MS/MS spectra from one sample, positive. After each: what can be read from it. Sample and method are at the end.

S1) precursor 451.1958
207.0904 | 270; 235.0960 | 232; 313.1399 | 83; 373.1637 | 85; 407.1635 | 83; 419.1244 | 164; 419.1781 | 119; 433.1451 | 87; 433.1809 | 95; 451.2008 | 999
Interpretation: Ion formula probably C23H31O9+. Retention time: 349 s.
Peaks:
  235.0960 C13H15O4+
  373.1637 C21H25O6+ (loss of C2H6O3)

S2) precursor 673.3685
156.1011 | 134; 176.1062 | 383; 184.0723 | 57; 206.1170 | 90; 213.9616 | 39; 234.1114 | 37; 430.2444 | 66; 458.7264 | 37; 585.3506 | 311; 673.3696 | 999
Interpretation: By mass alone: 156.1011 C8H14NO2+. Formula: undetermined. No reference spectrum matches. Retention time: 356 s.

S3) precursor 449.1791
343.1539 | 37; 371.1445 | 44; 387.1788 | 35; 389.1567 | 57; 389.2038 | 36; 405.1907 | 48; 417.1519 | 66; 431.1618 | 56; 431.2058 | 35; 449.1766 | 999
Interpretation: Ion formula probably C23H29O9+. This scan alone may not settle the call. Retention time: 361 s.

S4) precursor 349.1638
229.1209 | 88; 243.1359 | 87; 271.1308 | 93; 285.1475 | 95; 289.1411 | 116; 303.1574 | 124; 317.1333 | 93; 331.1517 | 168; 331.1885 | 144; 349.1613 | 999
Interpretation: C19H25O6+; most likely C19H24O6 as [M+H]+. No structure assigned. Retention time: 361 s.
Peaks:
  229.1209 C15H17O2+ (loss of C4H8O4)
  243.1359 C16H19O2+ (loss of C3H6O4)
  271.1308 C17H19O3+ (loss of C2H6O3)
  285.1475 C18H21O3+ (loss of CH2O2 + H2O)
  289.1411 C17H21O4+ (loss of C2H4O2)
  303.1574 C18H23O4+ (loss of CH2O2)
  331.1517 C19H23O5+ (loss of H2O)
  349.1613 C19H25O6+ (precursor)

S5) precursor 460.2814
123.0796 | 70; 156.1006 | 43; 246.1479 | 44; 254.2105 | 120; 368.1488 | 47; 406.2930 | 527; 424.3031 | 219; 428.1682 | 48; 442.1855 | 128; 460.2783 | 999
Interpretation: Losses from the precursor: HCl to 424.3031. By mass alone: 123.0796 C8H11O+. Formula: undetermined. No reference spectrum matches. Retention time: 363 s.

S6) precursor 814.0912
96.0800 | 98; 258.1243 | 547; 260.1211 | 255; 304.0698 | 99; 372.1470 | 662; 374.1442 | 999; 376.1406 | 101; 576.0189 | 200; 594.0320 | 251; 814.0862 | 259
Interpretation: By mass alone: 96.0800 C6H10N+. Formula: undetermined. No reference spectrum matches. Retention time: 370 s.

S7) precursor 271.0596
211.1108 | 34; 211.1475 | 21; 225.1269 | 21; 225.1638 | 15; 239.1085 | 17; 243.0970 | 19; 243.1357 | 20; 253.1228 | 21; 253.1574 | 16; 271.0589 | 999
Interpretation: Ion formula probably C15H11O5+. This spectrum alone may not be enough to confirm it. Retention time: 370 s.

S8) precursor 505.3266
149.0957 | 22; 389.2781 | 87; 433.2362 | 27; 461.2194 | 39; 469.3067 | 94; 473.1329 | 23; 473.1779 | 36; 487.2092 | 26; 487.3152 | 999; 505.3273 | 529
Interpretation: C28H45N2O6+; most likely C28H44N2O6 as [M+H]+. No structure assigned. This scan alone may not settle the call. Retention time: 375 s.
Peaks:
  389.2781 C23H37N2O3+ (loss of C5H8O3)
  487.3152 C28H43N2O5+ (loss of H2O)
  505.3273 C28H45N2O6+ (precursor)

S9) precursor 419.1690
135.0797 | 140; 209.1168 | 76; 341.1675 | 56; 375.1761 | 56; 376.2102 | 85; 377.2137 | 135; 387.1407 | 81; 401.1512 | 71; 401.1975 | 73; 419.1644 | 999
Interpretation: Losses from the precursor: CH4O to 387.1407. By mass alone: 135.0797 C9H11O+. Formula: undetermined. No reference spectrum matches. Retention time: 375 s.

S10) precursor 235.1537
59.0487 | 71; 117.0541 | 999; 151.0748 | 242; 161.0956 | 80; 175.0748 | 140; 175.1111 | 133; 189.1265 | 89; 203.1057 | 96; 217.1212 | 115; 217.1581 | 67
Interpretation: C11H23O5+; most likely C11H22O5 as [M+H]+. No structure assigned. Retention time: 377 s.
Peaks:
  59.0487 C3H7O+ (loss of C8H16O4)
  117.0541 C5H9O3+ (loss of C6H14O2)
  151.0748 C9H11O2+ (loss of C2H12O3)

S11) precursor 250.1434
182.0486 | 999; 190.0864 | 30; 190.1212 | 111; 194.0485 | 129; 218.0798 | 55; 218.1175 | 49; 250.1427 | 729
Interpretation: Composition C14H20NO3+; not identified further. This scan alone may not settle the call. Retention time: 377 s.

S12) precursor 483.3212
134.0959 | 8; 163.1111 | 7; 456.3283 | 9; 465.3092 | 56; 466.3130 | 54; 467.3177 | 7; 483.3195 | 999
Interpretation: Ion formula probably C29H43N2O4+. Retention time: 378 s.
Peaks:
  134.0959 C9H12N+
  163.1111 C11H15O+
  465.3092 C29H41N2O3+ (loss of H2O)
  483.3195 C29H43N2O4+ (precursor)

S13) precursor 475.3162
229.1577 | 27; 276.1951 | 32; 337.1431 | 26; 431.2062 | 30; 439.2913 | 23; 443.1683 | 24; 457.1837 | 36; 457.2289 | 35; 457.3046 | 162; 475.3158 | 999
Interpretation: Composition C27H43N2O5+; not identified further. Retention time: 379 s.

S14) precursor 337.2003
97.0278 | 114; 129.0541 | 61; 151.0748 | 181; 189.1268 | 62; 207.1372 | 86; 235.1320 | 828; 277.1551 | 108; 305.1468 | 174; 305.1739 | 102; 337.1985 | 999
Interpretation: C19H29O5+; most likely C19H28O5 as [M+H]+. No structure assigned. Retention time: 380 s.
Peaks:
  97.0278 C5H5O2+
  129.0541 C6H9O3+
  151.0748 C9H11O2+ (loss of C10H18O3)
  189.1268 C13H17O+ (loss of C6H12O4)
  207.1372 C13H19O2+ (loss of C6H10O3)
  235.1320 C14H19O3+ (loss of C5H10O2)
  305.1739 C18H25O4+ (loss of CH4O)
  337.1985 C19H29O5+ (precursor)

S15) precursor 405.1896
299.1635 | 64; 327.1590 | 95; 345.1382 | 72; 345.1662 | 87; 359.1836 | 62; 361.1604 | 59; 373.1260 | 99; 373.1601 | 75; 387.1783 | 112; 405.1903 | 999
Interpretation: C22H29O7+; most likely C22H28O7 as [M+H]+. No structure assigned. Retention time: 399 s.

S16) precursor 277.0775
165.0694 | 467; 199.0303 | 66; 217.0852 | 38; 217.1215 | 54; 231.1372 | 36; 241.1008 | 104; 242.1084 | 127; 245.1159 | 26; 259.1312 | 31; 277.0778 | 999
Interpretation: Tentatively (2-Chlorophenyl)diphenylmethanol, OC(c1ccccc1)(c1ccccc1)c1ccccc1Cl (C19H15ClO, [M+H-H2O]+). Class: Triphenyl compounds. Retention time: 404 s.
Candidates, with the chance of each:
  (2-Chlorophenyl)diphenylmethanol, OC(c1ccccc1)(c1ccccc1)c1ccccc1Cl as [M+H-H2O]+, p=0.68
  (4-chlorophenyl)-diphenylmethanol, OC(c1ccccc1)(c1ccccc1)c1ccc(Cl)cc1 as [M+H-H2O]+, p=0.07
  9-(2-chlorophenyl)-9H-fluorene, Clc1ccccc1C1c2ccccc2-c2ccccc21 as [M+H]+, p=0.07
  not listed, p=0.18
Peaks:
  165.0694 C13H9+ (loss of C6H5Cl)
  199.0303 C13H8Cl+ (loss of C6H6)
  241.1008 C19H13+ (loss of HCl)
  242.1084 C19H14+•
  277.0778 C19H14Cl+ (precursor)

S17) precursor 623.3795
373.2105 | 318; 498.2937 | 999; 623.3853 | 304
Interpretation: C35H51N4O6+; most likely C35H50N4O6 as [M+H]+. No structure assigned. Retention time: 404 s.
Peaks:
  373.2105 C21H29N2O4+
  498.2937 C28H40N3O5+ (loss of C7H11NO)

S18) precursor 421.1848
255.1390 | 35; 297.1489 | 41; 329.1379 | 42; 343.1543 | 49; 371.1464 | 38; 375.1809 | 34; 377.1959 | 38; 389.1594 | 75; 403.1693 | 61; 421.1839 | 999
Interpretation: Composition C22H29O8+; not identified further. Retention time: 405 s.

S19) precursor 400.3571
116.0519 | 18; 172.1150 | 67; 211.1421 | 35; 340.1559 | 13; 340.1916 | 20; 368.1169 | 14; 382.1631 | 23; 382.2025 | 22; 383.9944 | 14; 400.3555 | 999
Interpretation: Formula: undetermined. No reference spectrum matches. Retention time: 410 s.

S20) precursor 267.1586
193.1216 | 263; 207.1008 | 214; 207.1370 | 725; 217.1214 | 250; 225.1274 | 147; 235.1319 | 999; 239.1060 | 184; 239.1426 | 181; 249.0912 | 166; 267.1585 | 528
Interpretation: Composition C15H23O4+; not identified further. This scan alone may not settle the call. Retention time: 414 s.
Candidates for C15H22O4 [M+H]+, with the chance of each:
  CC1=COC2OC3(C)CCC4C(C)CCC1C24OO3, p=0.39
  Mycosphine C, CCC(C)C1=C(OC)C(=O)C(C)(CC)C(=O)C1=CO, p=0.03
  not listed, p=0.58
Peaks:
  193.1216 C12H17O2+ (loss of C3H6O2)
  207.1008 C12H15O3+ (loss of C3H8O)
  207.1370 C13H19O2+ (loss of C2H4O2)
  217.1214 C14H17O2+ (loss of CH6O2)
  235.1319 C14H19O3+ (loss of CH4O)
  267.1585 C15H23O4+ (precursor)

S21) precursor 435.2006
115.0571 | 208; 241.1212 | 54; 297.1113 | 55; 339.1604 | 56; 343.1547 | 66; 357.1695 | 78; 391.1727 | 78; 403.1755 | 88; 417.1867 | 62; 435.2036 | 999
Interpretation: Formula: undetermined. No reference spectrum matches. Retention time: 417 s.

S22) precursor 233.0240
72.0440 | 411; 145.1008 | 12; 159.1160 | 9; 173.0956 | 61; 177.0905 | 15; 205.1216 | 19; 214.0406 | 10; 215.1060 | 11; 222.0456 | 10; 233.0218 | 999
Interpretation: [M+H]+ of C9H10Cl2N2O, probably Diuron, CN(C)C(=O)Nc1ccc(Cl)c(Cl)c1. Retention time: 418 s.
Candidates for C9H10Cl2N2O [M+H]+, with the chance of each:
  Diuron, CN(C)C(=O)Nc1ccc(Cl)c(Cl)c1, p=0.88
  not listed, p=0.12
Peaks:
  72.0440 C3H6NO+ (loss of C6H5Cl2N)
  233.0218 C9H11Cl2N2O+ (precursor)

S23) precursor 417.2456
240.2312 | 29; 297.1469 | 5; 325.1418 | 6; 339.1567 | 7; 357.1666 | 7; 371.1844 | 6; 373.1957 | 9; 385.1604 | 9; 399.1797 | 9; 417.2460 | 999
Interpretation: Ion formula probably C19H38NaO8+. This scan alone may not settle the call. Retention time: 420 s.

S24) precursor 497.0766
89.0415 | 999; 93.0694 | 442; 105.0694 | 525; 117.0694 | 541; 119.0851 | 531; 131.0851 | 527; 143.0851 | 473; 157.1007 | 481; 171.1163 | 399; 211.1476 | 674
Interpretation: By mass alone: 171.1163 C13H15+, 157.1007 C12H13+, 143.0851 C11H11+, 131.0851 C10H11+, 119.0851 C9H11+, 117.0694 C9H9+, 105.0694 C8H9+, 93.0694 C7H9+. Formula: undetermined. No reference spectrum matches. Retention time: 424 s.

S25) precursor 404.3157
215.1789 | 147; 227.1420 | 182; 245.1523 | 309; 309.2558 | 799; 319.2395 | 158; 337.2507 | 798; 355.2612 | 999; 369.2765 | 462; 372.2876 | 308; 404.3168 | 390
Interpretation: Tentatively COC(=O)CCC(C)C1CCC2C3CCC4CC(N)CCC4(C)C3CC(=O)C12C or a related isomer (C25H41NO3, [M+H]+). Retention time: 431 s.
Candidates, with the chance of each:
  COC(=O)CCC(C)C1CCC2C3CCC4CC(N)CCC4(C)C3CC(=O)C12C as [M+H]+, p=0.37
  COC(=O)CCC(C)C1CCC2C3CCC4CCCCC4(C)C3=CC(=O)C12C as [M+NH4]+, p=0.09
  not listed, p=0.54
Peaks:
  215.1789 C16H23+ (loss of C9H19NO3)
  245.1523 C16H21O2+ (loss of C9H21NO)
  309.2558 C23H33+ (loss of C2H9NO3)
  319.2395 C24H31+ (loss of CH11NO3)
  337.2507 C24H33O+ (loss of CH9NO2)
  355.2612 C24H35O2+ (loss of CH7NO)
  369.2765 C25H37O2+ (loss of H2O + NH3)
  372.2876 C24H38NO2+ (loss of CH4O)
  404.3168 C25H42NO3+ (precursor)

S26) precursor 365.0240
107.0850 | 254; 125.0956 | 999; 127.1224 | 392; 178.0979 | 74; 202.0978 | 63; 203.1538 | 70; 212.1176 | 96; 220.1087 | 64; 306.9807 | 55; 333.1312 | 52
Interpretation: By mass alone: 127.1224 C7H15N2+, 125.0956 C8H13O+, 107.0850 C8H11+. Formula: undetermined. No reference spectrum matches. Retention time: 439 s.

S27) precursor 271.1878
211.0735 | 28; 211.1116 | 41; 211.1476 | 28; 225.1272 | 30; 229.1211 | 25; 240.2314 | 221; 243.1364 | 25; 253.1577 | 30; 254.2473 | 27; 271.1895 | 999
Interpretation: Formula: undetermined. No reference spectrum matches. Retention time: 439 s.

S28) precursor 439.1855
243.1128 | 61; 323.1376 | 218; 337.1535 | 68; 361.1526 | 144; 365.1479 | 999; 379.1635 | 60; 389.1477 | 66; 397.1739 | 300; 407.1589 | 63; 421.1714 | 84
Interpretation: C24H27N2O6+; most likely C24H26N2O6 as [M+H]+. No structure assigned. Retention time: 443 s.
Peaks:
  323.1376 C19H19N2O3+ (loss of C5H8O3)
  337.1535 C20H21N2O3+ (loss of C4H6O3)
  361.1526 C22H21N2O3+ (loss of C2H6O3)
  365.1479 C21H21N2O4+ (loss of C3H6O2)
  379.1635 C22H23N2O4+ (loss of C2H4O2)
  389.1477 C23H21N2O4+ (loss of CH6O2)
  397.1739 C22H25N2O5+ (loss of C2H2O)
  407.1589 C23H23N2O5+ (loss of CH4O)

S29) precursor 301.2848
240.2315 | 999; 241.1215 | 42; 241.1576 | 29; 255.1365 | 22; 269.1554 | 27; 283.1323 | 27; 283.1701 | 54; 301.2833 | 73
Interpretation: C17H37N2O2+; most likely C17H36N2O2 as [M+H]+. No structure assigned. Retention time: 447 s.
Candidates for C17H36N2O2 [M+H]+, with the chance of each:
  lauramidopropyl dimethylamine oxide, CCCCCCCCCCCC(=O)NCCC[N+](C)(C)[O-], p=0.49
  not listed, p=0.51
Peaks:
  240.2315 C15H30NO+ (loss of C2H7NO)
  301.2833 C17H37N2O2+ (precursor)

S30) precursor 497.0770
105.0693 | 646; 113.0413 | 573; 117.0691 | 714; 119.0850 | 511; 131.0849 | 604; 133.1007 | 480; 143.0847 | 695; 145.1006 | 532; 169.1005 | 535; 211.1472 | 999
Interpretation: Candidate ion formulas, none certain: C17H21O17+, score 0.88; C18H25O12S2+, score 0.09. If C17H21O17+: assigned ions: 145.1006 C11H13+, 143.0847 C11H11+, 133.1007 C10H13+, 131.0849 C10H11+, 119.0850 C9H11+, 117.0691 C9H9+, 105.0693 C8H9+. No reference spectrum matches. Retention time: 451 s.

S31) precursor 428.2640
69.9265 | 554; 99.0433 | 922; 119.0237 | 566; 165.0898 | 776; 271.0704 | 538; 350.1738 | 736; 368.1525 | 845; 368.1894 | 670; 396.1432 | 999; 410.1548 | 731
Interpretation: Ion formula probably C22H38NO7+. This scan alone may not settle the call. Retention time: 453 s.

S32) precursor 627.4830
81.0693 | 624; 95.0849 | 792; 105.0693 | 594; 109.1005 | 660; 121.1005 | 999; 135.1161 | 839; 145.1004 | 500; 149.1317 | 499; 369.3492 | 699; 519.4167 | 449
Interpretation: C36H67O8+; most likely C36H66O8 as [M+H]+. No structure assigned. Retention time: 458 s.
Peaks:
  81.0693 C6H9+
  95.0849 C7H11+
  105.0693 C8H9+
  109.1005 C8H13+
  121.1005 C9H13+
  135.1161 C10H15+
  145.1004 C11H13+
  149.1317 C11H17+

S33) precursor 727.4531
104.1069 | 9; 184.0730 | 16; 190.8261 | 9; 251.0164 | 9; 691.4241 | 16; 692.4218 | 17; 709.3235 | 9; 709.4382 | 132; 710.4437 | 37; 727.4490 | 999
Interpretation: C41H63N2O9+; most likely C41H62N2O9 as [M+H]+. No structure assigned. This scan alone may not settle the call. Retention time: 464 s.
Peaks:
  104.1069 C5H14NO+
  184.0730 C9H12O4+•
  709.4382 C41H61N2O8+ (loss of H2O)
  727.4490 C41H63N2O9+ (precursor)

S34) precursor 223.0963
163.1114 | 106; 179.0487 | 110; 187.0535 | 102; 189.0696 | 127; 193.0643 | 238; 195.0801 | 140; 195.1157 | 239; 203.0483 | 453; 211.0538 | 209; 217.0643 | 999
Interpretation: Composition C12H15O4+; not identified further. This scan alone may not settle the call. Retention time: 465 s.

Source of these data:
Source given for the study: environmental samples
Acquired on: LTQ Orbitrap Elite
This injection: site: Imperial Beach; setting: surf zone; extract: PPL solid-phase extraction; method: LC-MS/MS positive mode, LTQ Orbitrap Elite; latitude and longitude as deposited: 32.58 N, 117.13 W; material: seawater or river water
Project: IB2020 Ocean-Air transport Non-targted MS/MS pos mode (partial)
